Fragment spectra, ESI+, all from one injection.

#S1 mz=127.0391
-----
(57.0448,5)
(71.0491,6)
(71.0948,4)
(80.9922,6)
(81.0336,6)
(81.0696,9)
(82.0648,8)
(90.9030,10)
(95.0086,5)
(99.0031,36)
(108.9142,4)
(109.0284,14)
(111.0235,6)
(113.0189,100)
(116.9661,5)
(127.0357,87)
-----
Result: Mass differences fit H2O to 109.0284. Eluted at 1.9 min.

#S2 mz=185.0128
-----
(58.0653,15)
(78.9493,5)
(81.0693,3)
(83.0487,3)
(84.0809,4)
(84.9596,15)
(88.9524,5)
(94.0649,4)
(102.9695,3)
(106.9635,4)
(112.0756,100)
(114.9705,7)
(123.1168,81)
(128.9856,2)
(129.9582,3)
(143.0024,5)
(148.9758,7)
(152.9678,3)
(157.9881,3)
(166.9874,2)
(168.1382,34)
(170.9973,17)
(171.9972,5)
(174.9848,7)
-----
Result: Likely inorganic or metal-containing ion. This scan alone may not settle the call. Eluted at 1.8 min.

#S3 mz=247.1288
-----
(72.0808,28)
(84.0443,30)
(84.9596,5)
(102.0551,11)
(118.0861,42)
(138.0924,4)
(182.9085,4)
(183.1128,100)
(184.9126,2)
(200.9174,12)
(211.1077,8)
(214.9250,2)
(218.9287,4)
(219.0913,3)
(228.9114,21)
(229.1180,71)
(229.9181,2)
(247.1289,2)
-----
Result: Tentatively H-glu-val-oh, CC(C)C(NC(=O)C(N)CCC(=O)O)C(=O)O or a related isomer (C10H18N2O5, [M+H]+). Class: Carboxylic acids and derivatives. Eluted at 1.9 min.
Possible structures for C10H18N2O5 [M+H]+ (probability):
H-glu-val-oh, CC(C)C(NC(=O)C(N)CCC(=O)O)C(=O)O, p=0.63
gamma-glutamylvaline, CC(C)C(NC(=O)CCC(N)C(=O)O)C(=O)O, p=0.04
other, p=0.33
Annotated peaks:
72.0808: C4H10N+
84.0443: C4H6NO+
102.0551: C4H8NO2+
118.0861: C5H12NO2+
183.1128: C9H15N2O2+ (loss of CH2O2 + H2O)
211.1077: C10H15N2O3+ (loss of 2 H2O)
229.1180: C10H17N2O4+ (loss of H2O)
247.1289: precursor

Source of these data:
Source: Mus musculus
MS platform: Q Exactive HF
Material: pancreatic islets
Study: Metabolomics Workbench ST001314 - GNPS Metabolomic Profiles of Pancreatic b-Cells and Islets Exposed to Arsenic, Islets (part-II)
